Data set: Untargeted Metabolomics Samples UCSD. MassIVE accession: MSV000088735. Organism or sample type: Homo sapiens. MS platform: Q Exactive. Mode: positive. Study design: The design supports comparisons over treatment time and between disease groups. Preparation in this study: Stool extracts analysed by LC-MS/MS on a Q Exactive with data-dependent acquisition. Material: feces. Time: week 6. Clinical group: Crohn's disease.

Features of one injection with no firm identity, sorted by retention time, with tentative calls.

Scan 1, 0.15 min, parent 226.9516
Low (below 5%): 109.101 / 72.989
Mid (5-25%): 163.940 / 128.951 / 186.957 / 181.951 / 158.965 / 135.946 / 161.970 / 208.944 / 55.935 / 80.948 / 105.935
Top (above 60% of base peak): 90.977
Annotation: Reads as inorganic or metal-containing ion. Confidence 0.80.

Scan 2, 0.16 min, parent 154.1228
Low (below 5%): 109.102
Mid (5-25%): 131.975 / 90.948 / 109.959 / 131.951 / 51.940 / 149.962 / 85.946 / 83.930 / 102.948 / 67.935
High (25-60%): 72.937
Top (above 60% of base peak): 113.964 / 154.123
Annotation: Ion formula probably C9H16NO+. This scan alone may not settle the call. Some main peaks are unassigned, so the spectrum may be mixed.

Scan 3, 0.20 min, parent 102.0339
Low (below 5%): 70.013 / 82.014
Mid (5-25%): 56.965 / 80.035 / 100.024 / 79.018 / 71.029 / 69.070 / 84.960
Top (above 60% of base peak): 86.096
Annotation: Unassigned.

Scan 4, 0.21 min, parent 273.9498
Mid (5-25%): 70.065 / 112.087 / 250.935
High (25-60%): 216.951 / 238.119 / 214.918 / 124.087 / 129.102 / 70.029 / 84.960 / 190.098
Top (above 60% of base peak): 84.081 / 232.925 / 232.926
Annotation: Reads as inorganic or metal-containing ion. This scan alone may not settle the call. Confidence 0.78.

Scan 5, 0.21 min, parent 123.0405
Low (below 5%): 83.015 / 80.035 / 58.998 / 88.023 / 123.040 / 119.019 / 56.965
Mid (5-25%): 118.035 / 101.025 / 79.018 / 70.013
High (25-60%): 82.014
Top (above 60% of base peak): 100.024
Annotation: Reads as magnesium adduct ion (MgC4H7N2O+). Confidence 0.60.

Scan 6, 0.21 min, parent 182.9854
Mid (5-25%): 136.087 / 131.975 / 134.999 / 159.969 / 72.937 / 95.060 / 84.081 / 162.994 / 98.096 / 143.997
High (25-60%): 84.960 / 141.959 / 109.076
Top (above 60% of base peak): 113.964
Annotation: Reads as inorganic or metal-containing ion. This scan alone may not settle the call. Confidence 0.78.

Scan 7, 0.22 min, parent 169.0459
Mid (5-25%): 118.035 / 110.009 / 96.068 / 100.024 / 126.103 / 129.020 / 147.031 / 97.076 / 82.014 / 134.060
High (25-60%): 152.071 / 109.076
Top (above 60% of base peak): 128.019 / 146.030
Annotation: Reads as magnesium adduct ion (MgC5H9N2O3+). This scan alone may not settle the call. Confidence 0.91.

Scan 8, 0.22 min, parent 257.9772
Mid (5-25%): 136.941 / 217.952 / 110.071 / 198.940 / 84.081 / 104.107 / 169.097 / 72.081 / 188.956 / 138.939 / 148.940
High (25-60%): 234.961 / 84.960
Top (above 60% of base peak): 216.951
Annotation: Reads as inorganic or metal-containing ion. Confidence 0.80.

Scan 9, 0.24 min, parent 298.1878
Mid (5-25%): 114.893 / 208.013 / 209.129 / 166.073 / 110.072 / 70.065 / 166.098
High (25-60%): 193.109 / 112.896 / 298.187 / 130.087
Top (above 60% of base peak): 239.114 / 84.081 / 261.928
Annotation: Ion formula probably C13H24N5O3+. Confidence 0.55.
Fragment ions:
m/z 70.065 C4H8N+
m/z 84.081 C5H10N+
m/z 110.072 C5H8N3+
m/z 130.087 C6H12NO2+
m/z 166.073 C6H8N5O+
m/z 166.098 C8H12N3O+
m/z 193.109 C9H13N4O+
m/z 209.129 C11H17N2O2+ loss of C2H7N3O
m/z 239.114 C10H15N4O3+ loss of C3H9N
m/z 298.187 precursor

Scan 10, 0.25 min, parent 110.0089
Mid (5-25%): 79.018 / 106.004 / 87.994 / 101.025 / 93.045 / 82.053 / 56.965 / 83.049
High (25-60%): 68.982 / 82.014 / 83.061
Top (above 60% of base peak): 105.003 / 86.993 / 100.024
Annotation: Reads as magnesium adduct ion (MgC3H4NO2+). Confidence 0.96.

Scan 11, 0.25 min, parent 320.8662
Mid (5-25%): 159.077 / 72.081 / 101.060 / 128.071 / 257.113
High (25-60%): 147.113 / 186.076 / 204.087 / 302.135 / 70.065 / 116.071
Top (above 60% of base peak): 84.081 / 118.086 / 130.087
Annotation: Fragments with one fitting formula: 118.086 C5H12NO2+, 116.071 C5H10NO2+, 101.060 C5H9O2+, 84.081 C5H10N+, 72.081 C4H10N+, 70.065 C4H8N+. Possible markers: 84.081 (lysine or pipecolate immonium), 70.065 (proline immonium).

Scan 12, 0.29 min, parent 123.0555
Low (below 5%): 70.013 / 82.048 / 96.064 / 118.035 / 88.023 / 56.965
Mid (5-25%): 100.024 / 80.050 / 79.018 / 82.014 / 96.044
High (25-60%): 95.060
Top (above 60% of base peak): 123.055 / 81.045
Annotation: Likely formula C6H6N2O ([M+H]+, ion C6H7N2O+). Confidence 0.85.
Fragment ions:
m/z 79.018 C5H3O+ loss of CH4N2
m/z 80.050 C5H6N+ loss of HNCO
m/z 81.045 C4H5N2+ loss of C2H2O
m/z 95.060 C5H7N2+ loss of CO
m/z 96.044 C5H6NO+ loss of HCN
m/z 123.055 precursor
Candidates, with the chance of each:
2-Acetylpyrazine, CC(=O)c1cnccn1 as [M+H]+ 0.40
imidazole propionate, O=C(O)CCc1c[nH]cn1 as [M+H-H2O]+ 0.07
something else 0.53

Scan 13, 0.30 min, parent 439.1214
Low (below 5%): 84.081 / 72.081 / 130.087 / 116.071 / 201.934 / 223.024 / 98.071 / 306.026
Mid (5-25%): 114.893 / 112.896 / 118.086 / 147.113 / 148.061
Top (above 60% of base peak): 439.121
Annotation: Fragments with one fitting formula: 148.061 C5H10NO4+, 147.113 C6H15N2O2+, 130.087 C6H12NO2+, 118.086 C5H12NO2+, 116.071 C5H10NO2+, 98.071 C4H8N3+, 84.081 C5H10N+, 72.081 C4H10N+. Possible markers: 84.081 (lysine or pipecolate immonium).

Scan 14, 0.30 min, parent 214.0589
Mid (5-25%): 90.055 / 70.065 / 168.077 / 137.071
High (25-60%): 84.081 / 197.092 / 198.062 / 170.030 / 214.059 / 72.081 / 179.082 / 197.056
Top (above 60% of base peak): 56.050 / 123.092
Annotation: Ion formula probably C6H13KN3O3+. This scan alone may not settle the call.

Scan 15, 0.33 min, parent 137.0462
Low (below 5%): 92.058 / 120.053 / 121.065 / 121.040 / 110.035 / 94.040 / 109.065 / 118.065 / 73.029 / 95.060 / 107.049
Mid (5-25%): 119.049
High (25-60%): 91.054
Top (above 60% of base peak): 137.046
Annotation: Composition C5H5N4O+; not identified further.

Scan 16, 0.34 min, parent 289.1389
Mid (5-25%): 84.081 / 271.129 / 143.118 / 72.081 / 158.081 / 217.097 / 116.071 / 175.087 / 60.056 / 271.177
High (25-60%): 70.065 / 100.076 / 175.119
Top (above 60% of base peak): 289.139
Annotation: Likely formula C12H20N2O6 ([M+H]+, ion C12H21N2O6+). Likely class: Diazines. Confidence 0.72.
Fragment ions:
m/z 70.065 C4H8N+
m/z 72.081 C4H10N+
m/z 84.081 C5H10N+
m/z 100.076 C5H10NO+
m/z 116.071 C5H10NO2+
m/z 143.118 C7H15N2O+
m/z 158.081 C7H12NO3+
m/z 175.087 C10H11N2O+
m/z 217.097 C12H13N2O2+ loss of H8O4
m/z 271.129 C12H19N2O5+ loss of H2O
m/z 289.139 precursor
Candidates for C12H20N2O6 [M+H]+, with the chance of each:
4-[6-(2,3,4-trihydroxybutyl)pyrazin-2-yl]butane-1,2,3-triol, OCC(O)C(O)Cc1cncc(CC(O)C(O)CO)n1 0.10
4-[5-(2,3,4-trihydroxybutyl)pyrazin-2-yl]butane-1,2,3-triol, OCC(O)C(O)Cc1cnc(CC(O)C(O)CO)cn1 (in silico) 0.05
1-[5-(3,4-dihydroxybutyl)pyrazin-2-yl]butane-1,2,3,4-tetrol, OCC(O)CCc1cnc(C(O)C(O)C(O)CO)cn1 0.05
OCC(O)CC(O)c1cnc(CC(O)C(O)CO)cn1 0.04
something else 0.76

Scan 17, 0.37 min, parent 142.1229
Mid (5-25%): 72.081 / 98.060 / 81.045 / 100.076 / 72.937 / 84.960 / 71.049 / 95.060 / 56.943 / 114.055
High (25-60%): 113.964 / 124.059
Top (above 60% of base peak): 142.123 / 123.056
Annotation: Ion formula probably C8H16NO+.

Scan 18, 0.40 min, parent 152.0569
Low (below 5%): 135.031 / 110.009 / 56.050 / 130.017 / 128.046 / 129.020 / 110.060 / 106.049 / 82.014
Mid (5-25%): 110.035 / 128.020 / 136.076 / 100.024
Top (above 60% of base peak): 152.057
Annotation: Composition C5H6N5O+; not identified further.

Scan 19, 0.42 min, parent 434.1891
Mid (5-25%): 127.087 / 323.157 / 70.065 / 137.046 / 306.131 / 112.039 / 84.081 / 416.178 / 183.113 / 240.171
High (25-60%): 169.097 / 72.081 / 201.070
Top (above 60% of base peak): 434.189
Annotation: Likely formula C17H31N5O4S2 ([M+H]+, ion C17H32N5O4S2+). Likely class: Carboxylic acids and derivatives. Confidence 0.87.
Fragment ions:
m/z 70.065 C4H8N+
m/z 72.081 C4H10N+
m/z 84.081 C5H10N+
m/z 112.039 C5H6NO2+
m/z 127.087 C6H11N2O+
m/z 169.097 C8H13N2O2+
m/z 183.113 C9H15N2O2+
m/z 240.171 C12H22N3O2+
m/z 306.131 C12H24N3O2S2+
m/z 323.157 C12H27N4O2S2+
m/z 416.178 C17H30N5O3S2+ loss of H2O
m/z 434.189 precursor

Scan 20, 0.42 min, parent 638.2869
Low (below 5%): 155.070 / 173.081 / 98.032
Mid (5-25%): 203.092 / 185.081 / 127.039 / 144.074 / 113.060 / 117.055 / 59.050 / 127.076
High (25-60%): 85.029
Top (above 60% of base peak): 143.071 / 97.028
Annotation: Likely formula C24H44O18 ([M+NH4]+, ion C24H48NO18+). Likely class: Organooxygen compounds. Confidence 0.89.
Fragment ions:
m/z 59.050 C3H7O+
m/z 85.029 C4H5O2+
m/z 97.028 C5H5O2+
m/z 113.060 C6H9O2+
m/z 117.055 C5H9O3+
m/z 127.039 C6H7O3+
m/z 127.076 C7H11O2+
m/z 143.071 C7H11O3+
m/z 155.070 C8H11O3+
m/z 173.081 C8H13O4+
m/z 185.081 C9H13O4+
m/z 203.092 C9H15O5+

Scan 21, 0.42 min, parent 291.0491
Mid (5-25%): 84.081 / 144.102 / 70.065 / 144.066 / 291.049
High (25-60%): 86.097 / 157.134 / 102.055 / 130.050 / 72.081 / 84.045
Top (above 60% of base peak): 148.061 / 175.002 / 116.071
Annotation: [M+K]+ of C10H12N4O4; a weak lead is Deoxyinosine, O=c1[nH]cnc2c1ncn2C1CC(O)C(CO)O1 or something close to it. This scan alone may not settle the call. Confidence 0.56.
Fragment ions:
m/z 70.065 C4H8N+
m/z 72.081 C4H10N+
m/z 84.045 C4H6NO+
m/z 84.081 C5H10N+
m/z 102.055 C4H8NO2+
m/z 116.071 C5H10NO2+
m/z 130.050 C5H8NO3+
m/z 144.066 C6H10NO3+
m/z 148.061 C5H10NO4+
m/z 291.049 precursor
Candidates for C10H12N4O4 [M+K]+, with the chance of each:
Deoxyinosine, O=c1[nH]cnc2c1ncn2C1CC(O)C(CO)O1 0.32
something else 0.68

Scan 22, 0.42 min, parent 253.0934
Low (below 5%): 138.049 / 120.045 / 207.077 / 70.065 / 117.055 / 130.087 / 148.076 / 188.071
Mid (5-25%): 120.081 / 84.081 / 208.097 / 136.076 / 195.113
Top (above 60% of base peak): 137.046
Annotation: [M+H]+ of C10H12N4O4; probably Deoxyinosine, O=c1[nH]cnc2c1ncn2C1CC(O)C(CO)O1 or a near isomer. Likely class: Purine nucleosides. Confidence 0.72.
Fragment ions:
m/z 84.081 C5H10N+
m/z 120.045 C7H6NO+
m/z 120.081 C8H10N+
m/z 136.076 C8H10NO+
m/z 137.046 C5H5N4O+
Candidates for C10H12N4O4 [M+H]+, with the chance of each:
Deoxyinosine, O=c1[nH]cnc2c1ncn2C1CC(O)C(CO)O1 0.37
something else 0.63

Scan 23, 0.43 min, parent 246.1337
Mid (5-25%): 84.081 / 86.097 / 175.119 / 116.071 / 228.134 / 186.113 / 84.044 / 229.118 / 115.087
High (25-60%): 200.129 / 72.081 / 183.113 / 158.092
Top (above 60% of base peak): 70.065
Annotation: Likely formula C11H19NO5 ([M+H]+, ion C11H20NO5+). Likely class: Carboxylic acids and derivatives. Confidence 0.80.
Fragment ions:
m/z 70.065 C4H8N+
m/z 72.081 C4H10N+
m/z 84.044 C4H6NO+
m/z 84.081 C5H10N+
m/z 86.097 C5H12N+
m/z 116.071 C5H10NO2+
m/z 186.113 C9H16NO3+ loss of C2H4O2
m/z 200.129 C10H18NO3+ loss of CH2O2

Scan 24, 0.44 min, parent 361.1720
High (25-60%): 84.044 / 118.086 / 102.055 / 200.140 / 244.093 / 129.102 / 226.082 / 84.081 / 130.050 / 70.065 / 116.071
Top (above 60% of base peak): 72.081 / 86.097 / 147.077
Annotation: Likely formula C14H24N4O7 ([M+H]+, ion C14H25N4O7+). Confidence 0.98.
Fragment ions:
m/z 70.065 C4H8N+
m/z 72.081 C4H10N+
m/z 84.044 C4H6NO+
m/z 84.081 C5H10N+
m/z 86.097 C5H12N+
m/z 102.055 C4H8NO2+
m/z 116.071 C5H10NO2+
m/z 118.086 C5H12NO2+
m/z 129.102 C6H13N2O+
m/z 130.050 C5H8NO3+
m/z 147.077 C5H11N2O3+
m/z 200.140 C9H18N3O2+
m/z 226.082 C9H12N3O4+
m/z 244.093 C9H14N3O5+
Candidates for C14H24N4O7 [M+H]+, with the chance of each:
Glu-Val-Asn, CC(C)C(NC(=O)C(N)CCC(=O)O)C(=O)NC(CC(N)=O)C(=O)O 0.09
Glu-Asn-Val, CC(C)C(NC(=O)C(CC(N)=O)NC(=O)C(N)CCC(=O)O)C(=O)O 0.03
something else 0.88

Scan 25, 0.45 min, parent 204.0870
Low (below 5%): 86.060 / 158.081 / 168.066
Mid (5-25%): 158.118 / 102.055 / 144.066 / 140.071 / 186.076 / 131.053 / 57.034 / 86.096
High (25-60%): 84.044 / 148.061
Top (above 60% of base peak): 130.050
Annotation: [M+H]+ of C8H13NO5; a weak lead is 2-(propanoylamino)pentanedioic acid, CCC(=O)NC(CCC(=O)O)C(=O)O or something close to it. Likely class: Carboxylic acids and derivatives. Confidence 0.59.
Fragment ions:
m/z 57.034 C3H5O+
m/z 84.044 C4H6NO+
m/z 86.060 C4H8NO+
m/z 86.096 C5H12N+
m/z 102.055 C4H8NO2+
m/z 130.050 C5H8NO3+ loss of C3H6O2
m/z 140.071 C7H10NO2+ loss of CH2O2 + H2O
m/z 144.066 C6H10NO3+ loss of C2H4O2
m/z 148.061 C5H10NO4+ loss of C3H4O
m/z 186.076 C8H12NO4+ loss of H2O
Candidates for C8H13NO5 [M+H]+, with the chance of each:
2-(propanoylamino)pentanedioic acid, CCC(=O)NC(CCC(=O)O)C(=O)O 0.42
something else 0.58

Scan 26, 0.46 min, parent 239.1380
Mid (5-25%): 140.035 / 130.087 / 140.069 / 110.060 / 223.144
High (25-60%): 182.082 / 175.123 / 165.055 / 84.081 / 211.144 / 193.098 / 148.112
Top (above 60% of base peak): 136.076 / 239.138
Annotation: Precursor loses CO to 211.144, CH2O2 + H2O to 175.123. Fragments with one fitting formula: 148.112 C10H14N+, 140.035 C6H6NO3+, 136.076 C8H10NO+, 130.087 C6H12NO2+, 110.060 C6H8NO+, 84.081 C5H10N+. Possible markers: 136.076 (tyrosine immonium), 84.081 (lysine or pipecolate immonium).

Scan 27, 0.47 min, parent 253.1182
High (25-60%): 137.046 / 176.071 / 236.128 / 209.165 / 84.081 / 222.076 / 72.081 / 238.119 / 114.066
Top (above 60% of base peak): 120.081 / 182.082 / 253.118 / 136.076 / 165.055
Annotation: [M+H]+ of C12H16N2O4; a weak lead is H-Beta-Ala-Tyr-OH, NCCC(=O)NC(Cc1ccc(O)cc1)C(=O)O or something close to it. Likely class: Carboxylic acids and derivatives. Confidence 0.51.
Fragment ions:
m/z 72.081 C4H10N+
m/z 84.081 C5H10N+
m/z 120.081 C8H10N+
m/z 136.076 C8H10NO+
m/z 165.055 C9H9O3+ loss of C3H8N2O
m/z 176.071 C10H10NO2+ loss of C2H7NO2
m/z 182.082 C9H12NO3+ loss of C3H5NO
m/z 222.076 C11H12NO4+ loss of CH5N
m/z 253.118 precursor
Candidates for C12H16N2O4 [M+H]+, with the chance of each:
CC(N)C(=O)NC(Cc1ccc(O)cc1)C(=O)O 0.30
CNCC(=O)NC(Cc1ccc(O)cc1)C(=O)O 0.08
H-Beta-Ala-Tyr-OH, NCCC(=O)NC(Cc1ccc(O)cc1)C(=O)O 0.05
something else 0.57

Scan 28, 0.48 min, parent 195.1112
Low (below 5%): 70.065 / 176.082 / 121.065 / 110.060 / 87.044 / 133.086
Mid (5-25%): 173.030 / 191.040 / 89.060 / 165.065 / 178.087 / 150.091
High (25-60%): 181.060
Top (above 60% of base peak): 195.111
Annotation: Fragments with one fitting formula: 150.091 C9H12NO+, 133.086 C6H13O3+, 121.065 C8H9O+, 110.060 C6H8NO+, 89.060 C4H9O2+, 87.044 C4H7O2+, 70.065 C4H8N+. Possible markers: 89.060 (polyethylene glycol unit).

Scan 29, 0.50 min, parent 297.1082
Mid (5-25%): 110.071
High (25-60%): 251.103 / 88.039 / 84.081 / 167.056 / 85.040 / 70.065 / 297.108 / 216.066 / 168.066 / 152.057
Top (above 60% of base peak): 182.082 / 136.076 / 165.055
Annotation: [M+H]+ of C13H16N2O6; probably Aspartyltyrosine, NC(CC(=O)O)C(=O)NC(Cc1ccc(O)cc1)C(=O)O or a near isomer. Likely class: Carboxylic acids and derivatives. Confidence 0.75.
Fragment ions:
m/z 70.065 C4H8N+
m/z 84.081 C5H10N+
m/z 85.040 C3H5N2O+
m/z 88.039 C3H6NO2+
m/z 136.076 C8H10NO+
m/z 165.055 C9H9O3+
m/z 168.066 C8H10NO3+
m/z 182.082 C9H12NO3+
m/z 216.066 C12H10NO3+ loss of CH7NO3
m/z 251.103 C12H15N2O4+ loss of CH2O2
m/z 297.108 precursor
Candidates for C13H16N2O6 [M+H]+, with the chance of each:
Aspartyltyrosine, NC(CC(=O)O)C(=O)NC(Cc1ccc(O)cc1)C(=O)O 0.75
NC(CC(=O)NC(Cc1ccc(O)cc1)C(=O)O)C(=O)O 0.03
something else 0.22
